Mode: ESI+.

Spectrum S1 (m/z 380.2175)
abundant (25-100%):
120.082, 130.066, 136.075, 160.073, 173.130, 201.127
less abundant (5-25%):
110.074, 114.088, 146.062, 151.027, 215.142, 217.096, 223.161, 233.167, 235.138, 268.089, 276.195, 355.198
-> Fragments with one fitting formula: 130.066 C9H8N+, 120.082 C8H10N+. Possible markers: 130.066 (indole methylene), 120.082 (phenylalanine immonium). Formula: undetermined. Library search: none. RT 2.9 min.

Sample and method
Source: Homo sapiens
Mass spectrometer: maXis
Study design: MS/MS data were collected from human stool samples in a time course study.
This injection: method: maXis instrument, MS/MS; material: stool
Project: Human Stool Study from Human Stool
Repository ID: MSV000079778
